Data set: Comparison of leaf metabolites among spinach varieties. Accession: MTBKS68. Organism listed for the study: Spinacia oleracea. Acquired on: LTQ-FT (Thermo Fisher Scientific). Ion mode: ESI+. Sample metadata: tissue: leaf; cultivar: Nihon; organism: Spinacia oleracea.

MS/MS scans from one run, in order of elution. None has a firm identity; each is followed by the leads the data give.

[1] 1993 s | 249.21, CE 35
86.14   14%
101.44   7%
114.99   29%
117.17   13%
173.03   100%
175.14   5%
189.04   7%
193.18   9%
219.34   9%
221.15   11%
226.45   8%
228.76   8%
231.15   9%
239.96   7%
Ion formula probably C13H29O4+. The call may need more than this one scan.

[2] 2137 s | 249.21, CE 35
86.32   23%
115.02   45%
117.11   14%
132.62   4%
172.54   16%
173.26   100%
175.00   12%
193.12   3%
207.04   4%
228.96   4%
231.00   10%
Ion formula probably C13H29O4+. The call may need more than this one scan.

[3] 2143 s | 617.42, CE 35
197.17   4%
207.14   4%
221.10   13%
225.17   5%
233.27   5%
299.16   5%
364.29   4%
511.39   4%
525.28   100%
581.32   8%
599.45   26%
Ion formula probably C40H57O5+. The call may need more than this one scan.

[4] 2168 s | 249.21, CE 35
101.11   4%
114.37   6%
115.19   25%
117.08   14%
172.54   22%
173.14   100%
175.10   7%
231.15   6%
Ion formula probably C13H29O4+. The call may need more than this one scan.

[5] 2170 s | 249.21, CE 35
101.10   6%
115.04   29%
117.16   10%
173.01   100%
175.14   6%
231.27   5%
Ion formula probably C13H29O4+. The call may need more than this one scan.

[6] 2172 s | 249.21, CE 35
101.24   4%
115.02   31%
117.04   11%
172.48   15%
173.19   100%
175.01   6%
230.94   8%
Ion formula probably C13H29O4+. The call may need more than this one scan.

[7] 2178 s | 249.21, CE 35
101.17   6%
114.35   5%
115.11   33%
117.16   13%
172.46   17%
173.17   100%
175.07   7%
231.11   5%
Ion formula probably C13H29O4+. The call may need more than this one scan.

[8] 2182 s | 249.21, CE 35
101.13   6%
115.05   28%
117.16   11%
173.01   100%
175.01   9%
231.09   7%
Ion formula probably C13H29O4+. The call may need more than this one scan.

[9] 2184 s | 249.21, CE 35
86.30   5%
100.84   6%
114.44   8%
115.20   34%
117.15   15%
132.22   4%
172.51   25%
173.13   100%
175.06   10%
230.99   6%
Ion formula probably C13H29O4+. The call may need more than this one scan.

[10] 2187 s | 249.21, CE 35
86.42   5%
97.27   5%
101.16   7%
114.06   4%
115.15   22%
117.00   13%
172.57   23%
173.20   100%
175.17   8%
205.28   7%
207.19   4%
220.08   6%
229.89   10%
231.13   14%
Ion formula probably C13H29O4+. The call may need more than this one scan.

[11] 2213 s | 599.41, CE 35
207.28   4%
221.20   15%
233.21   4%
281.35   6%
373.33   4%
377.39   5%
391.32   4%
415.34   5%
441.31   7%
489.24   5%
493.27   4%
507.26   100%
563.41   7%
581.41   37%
Ion formula probably C40H55O4+. The call may need more than this one scan.

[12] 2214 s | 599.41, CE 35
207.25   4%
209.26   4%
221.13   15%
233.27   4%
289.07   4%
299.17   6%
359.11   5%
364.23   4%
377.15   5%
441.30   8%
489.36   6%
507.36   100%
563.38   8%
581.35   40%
Ion formula probably C40H55O4+. The call may need more than this one scan.

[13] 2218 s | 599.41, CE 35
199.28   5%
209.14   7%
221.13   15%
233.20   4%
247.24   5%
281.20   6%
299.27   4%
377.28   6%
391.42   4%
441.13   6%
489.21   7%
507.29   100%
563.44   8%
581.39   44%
Ion formula probably C40H55O4+. The call may need more than this one scan.

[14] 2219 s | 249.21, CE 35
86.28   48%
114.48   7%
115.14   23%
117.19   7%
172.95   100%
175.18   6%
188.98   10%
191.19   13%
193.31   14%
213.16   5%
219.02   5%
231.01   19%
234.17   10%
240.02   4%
Ion formula probably C13H29O4+. The call may need more than this one scan.

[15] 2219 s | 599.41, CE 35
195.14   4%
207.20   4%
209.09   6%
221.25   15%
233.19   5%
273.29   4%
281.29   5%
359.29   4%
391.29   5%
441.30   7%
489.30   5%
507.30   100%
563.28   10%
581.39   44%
Ion formula probably C40H55O4+. The call may need more than this one scan.

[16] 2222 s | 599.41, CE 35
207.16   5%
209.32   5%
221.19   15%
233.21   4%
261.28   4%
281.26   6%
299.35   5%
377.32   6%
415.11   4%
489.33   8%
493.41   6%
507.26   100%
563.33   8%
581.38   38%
Ion formula probably C40H55O4+. The call may need more than this one scan.

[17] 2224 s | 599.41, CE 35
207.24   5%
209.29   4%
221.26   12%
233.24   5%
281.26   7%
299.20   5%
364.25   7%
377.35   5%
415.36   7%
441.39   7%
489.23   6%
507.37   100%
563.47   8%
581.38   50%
Ion formula probably C40H55O4+. The call may need more than this one scan.

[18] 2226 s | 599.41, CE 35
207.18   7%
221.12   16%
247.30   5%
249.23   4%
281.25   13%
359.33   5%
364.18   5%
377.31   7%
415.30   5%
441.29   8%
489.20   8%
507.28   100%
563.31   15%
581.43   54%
Ion formula probably C40H55O4+. The call may need more than this one scan.

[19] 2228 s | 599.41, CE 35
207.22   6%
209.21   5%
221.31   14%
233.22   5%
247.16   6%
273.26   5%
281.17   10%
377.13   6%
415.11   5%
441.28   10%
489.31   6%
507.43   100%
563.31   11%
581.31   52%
Ion formula probably C40H55O4+. The call may need more than this one scan.

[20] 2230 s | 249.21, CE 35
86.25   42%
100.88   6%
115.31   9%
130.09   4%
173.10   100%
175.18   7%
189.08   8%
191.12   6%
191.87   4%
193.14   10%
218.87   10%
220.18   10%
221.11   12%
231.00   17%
Ion formula probably C13H29O4+. The call may need more than this one scan.

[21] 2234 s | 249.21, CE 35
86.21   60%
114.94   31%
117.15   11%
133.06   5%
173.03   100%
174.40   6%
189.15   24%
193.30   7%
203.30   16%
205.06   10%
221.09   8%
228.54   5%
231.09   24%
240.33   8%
Ion formula probably C13H29O4+. The call may need more than this one scan.

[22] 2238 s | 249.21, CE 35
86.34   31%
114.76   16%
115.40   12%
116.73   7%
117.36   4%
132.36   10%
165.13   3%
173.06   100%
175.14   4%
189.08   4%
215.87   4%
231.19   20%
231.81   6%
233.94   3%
Ion formula probably C13H29O4+. The call may need more than this one scan.

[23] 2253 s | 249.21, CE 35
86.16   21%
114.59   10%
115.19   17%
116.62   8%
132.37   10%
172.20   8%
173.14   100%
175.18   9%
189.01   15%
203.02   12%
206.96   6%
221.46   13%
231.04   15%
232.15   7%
Ion formula probably C13H29O4+. The call may need more than this one scan.

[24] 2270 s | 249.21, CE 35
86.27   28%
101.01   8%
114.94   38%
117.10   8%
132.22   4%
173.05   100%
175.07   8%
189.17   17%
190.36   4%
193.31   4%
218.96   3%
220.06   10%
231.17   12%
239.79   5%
Ion formula probably C13H29O4+. The call may need more than this one scan.

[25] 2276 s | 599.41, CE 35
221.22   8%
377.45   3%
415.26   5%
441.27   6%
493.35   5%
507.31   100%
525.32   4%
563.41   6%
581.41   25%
Ion formula probably C40H55O4+. The call may need more than this one scan.

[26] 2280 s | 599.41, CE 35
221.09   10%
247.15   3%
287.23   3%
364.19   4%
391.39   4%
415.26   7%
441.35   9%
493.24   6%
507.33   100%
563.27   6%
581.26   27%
Ion formula probably C40H55O4+. The call may need more than this one scan.

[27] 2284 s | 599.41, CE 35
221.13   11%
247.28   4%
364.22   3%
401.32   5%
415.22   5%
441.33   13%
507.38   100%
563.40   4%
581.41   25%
Ion formula probably C40H55O4+. The call may need more than this one scan.

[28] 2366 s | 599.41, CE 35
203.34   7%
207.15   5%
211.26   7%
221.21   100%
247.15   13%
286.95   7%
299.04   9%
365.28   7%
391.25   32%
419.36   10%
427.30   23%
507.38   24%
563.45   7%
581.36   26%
Ion formula probably C40H55O4+. The call may need more than this one scan.

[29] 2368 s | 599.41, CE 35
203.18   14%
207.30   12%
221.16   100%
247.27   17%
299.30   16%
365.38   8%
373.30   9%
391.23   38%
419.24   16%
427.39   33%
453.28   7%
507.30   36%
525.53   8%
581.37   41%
Ion formula probably C40H55O4+. The call may need more than this one scan.
